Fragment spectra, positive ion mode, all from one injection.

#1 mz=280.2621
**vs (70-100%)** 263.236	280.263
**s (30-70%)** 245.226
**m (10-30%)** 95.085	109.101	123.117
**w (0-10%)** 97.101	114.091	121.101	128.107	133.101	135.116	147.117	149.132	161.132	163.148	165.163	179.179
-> Likely the lipid FA 18:2 amide (C18H33NO, [M+H]+). (p = 0.75). RT = 1349 s.
Fragment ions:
  280.263: C18H34NO+ precursor
  263.236: C18H31O+ loss of NH3
  245.226: C18H29+ loss of H2O + NH3
  179.179: C13H23+
  165.163: C12H21+
  163.148: C12H19+
  149.132: C11H17+
  147.117: C11H15+
  135.116: C10H15+
  133.101: C10H13+
  128.107: C7H14NO+
  123.117: C9H15+
  121.101: C9H13+
  114.091: C6H12NO+
  109.101: C8H13+
  97.101: C7H13+
  95.085: C7H11+

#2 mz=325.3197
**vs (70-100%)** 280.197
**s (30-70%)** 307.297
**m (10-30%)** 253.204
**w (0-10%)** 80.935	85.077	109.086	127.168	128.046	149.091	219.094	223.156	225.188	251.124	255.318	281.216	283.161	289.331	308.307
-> Tentative composition C20H41N2O+. This scan alone may not settle the call. Much of the strong signal is not assigned to this ion. RT = 1350 s

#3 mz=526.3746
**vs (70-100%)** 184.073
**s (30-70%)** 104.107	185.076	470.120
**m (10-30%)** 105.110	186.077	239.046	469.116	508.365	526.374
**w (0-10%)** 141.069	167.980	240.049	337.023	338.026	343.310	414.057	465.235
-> Tentative composition C26H55NO7P+. The selected precursor is its M+2 isotope peak. RT = 1353 s

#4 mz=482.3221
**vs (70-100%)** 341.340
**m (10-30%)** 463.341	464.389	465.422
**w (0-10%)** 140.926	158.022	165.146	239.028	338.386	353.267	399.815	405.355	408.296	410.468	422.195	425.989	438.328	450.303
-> Tentative formulas, best first: C23H49NO7P+ 0.10. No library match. RT = 1354 s

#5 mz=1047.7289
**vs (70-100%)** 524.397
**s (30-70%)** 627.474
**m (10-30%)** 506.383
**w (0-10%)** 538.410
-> The ion is C52H109N2O14P2+. This scan alone may not settle the call. Much of the strong signal is not assigned to this ion. RT = 1360 s

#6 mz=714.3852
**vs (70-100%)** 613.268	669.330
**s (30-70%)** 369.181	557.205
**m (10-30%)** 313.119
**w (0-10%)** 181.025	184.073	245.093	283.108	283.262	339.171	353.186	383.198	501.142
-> Losses from the precursor: C2H7N to 669.330. Tentative formulas, best first: C30H61NNaO16+ 0.13. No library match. RT = 1367 s

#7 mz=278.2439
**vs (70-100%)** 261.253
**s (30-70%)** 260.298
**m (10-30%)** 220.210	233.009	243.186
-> Tentative composition C16H33NNaO+. This ion alone may not settle the call. Much of the strong signal is not assigned to this ion. RT = 1373 s

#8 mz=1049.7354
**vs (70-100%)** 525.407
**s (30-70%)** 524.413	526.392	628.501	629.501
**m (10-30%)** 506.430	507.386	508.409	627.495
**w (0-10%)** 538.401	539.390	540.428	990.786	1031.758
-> Tentative composition C52H109N2O14P2+. The selected precursor is its M+2 isotope peak. RT = 1375 s

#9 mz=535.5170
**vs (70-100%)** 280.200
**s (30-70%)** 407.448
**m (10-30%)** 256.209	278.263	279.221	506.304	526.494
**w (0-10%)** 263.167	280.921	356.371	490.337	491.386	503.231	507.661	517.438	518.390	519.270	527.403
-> The ion is C34H67N2O2+. This scan alone may not settle the call. Much of the strong signal is not assigned to this ion. RT = 1377 s

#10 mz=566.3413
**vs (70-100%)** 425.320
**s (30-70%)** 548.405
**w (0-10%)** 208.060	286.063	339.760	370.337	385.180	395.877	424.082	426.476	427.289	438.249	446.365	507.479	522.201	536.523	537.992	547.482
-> The ion is C27H53NO9P+. This scan alone may not settle the call. RT = 1378 s

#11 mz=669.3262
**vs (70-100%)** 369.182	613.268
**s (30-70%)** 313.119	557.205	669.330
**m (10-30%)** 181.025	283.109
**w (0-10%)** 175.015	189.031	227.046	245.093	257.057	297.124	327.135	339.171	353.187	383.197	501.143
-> Losses from the precursor: C4H8 to 613.268. Tentative formulas, best first: C41H46N2NaO5+ 0.25. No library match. RT = 1378 s

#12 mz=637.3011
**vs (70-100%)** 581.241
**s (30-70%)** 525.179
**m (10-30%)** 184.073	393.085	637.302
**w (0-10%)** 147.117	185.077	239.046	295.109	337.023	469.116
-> Losses from the precursor: C4H8 to 581.241. Tentative formulas, best first: C27H50NaO15+ 0.26. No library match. RT = 1382 s

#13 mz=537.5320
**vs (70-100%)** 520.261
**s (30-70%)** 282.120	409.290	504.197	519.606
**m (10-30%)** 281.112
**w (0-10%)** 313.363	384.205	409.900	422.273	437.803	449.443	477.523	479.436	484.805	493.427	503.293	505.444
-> The ion is C34H69N2O2+. This scan alone may not settle the call. Much of the strong signal is not assigned to this ion. RT = 1384 s

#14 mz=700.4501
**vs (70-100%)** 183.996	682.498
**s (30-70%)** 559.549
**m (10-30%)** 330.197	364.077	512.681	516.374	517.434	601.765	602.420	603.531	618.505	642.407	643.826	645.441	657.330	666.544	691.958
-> Tentative composition C37H67NO9P+. This scan alone may not settle the call. RT = 1389 s

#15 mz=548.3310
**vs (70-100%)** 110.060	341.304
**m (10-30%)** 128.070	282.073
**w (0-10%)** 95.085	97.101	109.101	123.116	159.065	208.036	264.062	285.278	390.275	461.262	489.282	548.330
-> By mass alone: 128.070 C6H10NO2+, 110.060 C6H8NO+. Tentative formulas, best first: C27H51NO8P+ 0.42; C29H46N3O7+ 0.08. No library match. RT = 1391 s

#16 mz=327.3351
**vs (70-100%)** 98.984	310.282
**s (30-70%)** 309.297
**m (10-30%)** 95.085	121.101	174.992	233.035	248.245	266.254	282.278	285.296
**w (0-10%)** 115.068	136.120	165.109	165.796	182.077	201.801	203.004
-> Losses from the precursor: C2H7N to 282.278. By mass alone: 121.101 C9H13+, 95.085 C7H11+. Formula: undetermined. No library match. RT = 1394 s

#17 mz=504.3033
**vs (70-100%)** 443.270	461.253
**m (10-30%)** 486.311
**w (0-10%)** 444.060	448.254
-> The ion is C23H48NNaO7P+. This scan alone may not settle the call. Much of the strong signal is not assigned to this ion. RT = 1403 s

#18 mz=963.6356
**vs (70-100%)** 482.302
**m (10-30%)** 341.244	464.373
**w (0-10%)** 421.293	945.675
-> A weak lead: LPE 18:0, C23H48NO7P, [2M+H]+. This ion alone may not settle the call. (p = 0.62). RT = 1405 s.
Fragment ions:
  464.373: C28H50NO4+

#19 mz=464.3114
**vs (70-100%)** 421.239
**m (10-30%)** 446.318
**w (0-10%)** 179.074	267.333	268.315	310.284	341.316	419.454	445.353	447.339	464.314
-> The ion is C23H47NO6P+. This scan alone may not settle the call. Much of the strong signal is not assigned to this ion. RT = 1406 s

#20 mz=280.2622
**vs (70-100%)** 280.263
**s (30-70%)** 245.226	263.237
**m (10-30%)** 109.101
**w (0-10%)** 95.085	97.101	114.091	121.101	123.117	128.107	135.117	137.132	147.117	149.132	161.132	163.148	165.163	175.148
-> Ion C18H34NO+, likely [M+H]+ of C18H33NO; structure open. Class: Fatty Acyls. (p = 0.88). RT = 1409 s.
Fragment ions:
  280.263: C18H34NO+ precursor
  263.237: C18H31O+ loss of NH3
  245.226: C18H29+ loss of H2O + NH3
  165.163: C12H21+
  163.148: C12H19+
  149.132: C11H17+
  147.117: C11H15+
  137.132: C10H17+
  135.117: C10H15+
  128.107: C7H14NO+
  123.117: C9H15+
  121.101: C9H13+
  114.091: C6H12NO+
  109.101: C8H13+
  97.101: C7H13+
  95.085: C7H11+

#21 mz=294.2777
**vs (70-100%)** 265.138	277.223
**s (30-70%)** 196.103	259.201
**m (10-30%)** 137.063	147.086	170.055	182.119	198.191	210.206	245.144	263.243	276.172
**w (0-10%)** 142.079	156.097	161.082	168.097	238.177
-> Tentative composition C19H36NO+. This scan alone may not settle the call. Much of the strong signal is not assigned to this ion. RT = 1410 s

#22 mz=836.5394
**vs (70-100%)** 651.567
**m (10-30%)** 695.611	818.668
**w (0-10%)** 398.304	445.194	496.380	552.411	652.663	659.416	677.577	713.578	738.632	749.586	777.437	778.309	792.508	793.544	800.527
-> The ion is C46H79NO10P+. Class: Glycerophospholipids. This scan alone may not settle the call. (p = 0.98). RT = 1418 s.
Fragment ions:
  651.567: C44H75O3+

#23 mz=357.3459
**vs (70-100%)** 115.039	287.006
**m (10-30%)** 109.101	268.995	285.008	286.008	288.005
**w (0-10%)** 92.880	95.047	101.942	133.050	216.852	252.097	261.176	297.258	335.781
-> By mass alone: 115.039 C5H7O3+, 109.101 C8H13+. Formula: undetermined. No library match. RT = 1421 s

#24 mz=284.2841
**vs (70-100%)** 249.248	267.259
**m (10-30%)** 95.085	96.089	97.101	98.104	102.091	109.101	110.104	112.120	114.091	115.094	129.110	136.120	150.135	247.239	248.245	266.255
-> Losses from the precursor: NH3 to 267.259, H2O + NH3 to 249.248. Formula: undetermined. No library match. RT = 1425 s

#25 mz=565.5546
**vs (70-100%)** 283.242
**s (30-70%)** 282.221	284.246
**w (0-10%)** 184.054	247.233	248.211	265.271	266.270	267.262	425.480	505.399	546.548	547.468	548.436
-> Tentative composition C36H71N2O2+. The selected precursor is its M+2 isotope peak. (p = 0.83). RT = 1427 s

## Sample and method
Sample origin: Mus musculus
Mass spectrometer: LTQ Orbitrap Velos
Preparation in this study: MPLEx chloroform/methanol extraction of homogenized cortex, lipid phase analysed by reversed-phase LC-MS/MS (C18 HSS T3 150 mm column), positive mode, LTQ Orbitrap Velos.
Sample: time: 2 days; material: brain cortex; method: LC-MS/MS lipidomics, positive mode, C18 150 mm; strain: C57BL/6J; treatment: mock (PBS); extract: MPLEx chloroform/methanol, lipid phase
Data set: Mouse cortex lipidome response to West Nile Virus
Tags: omics, lipidomics, WNV
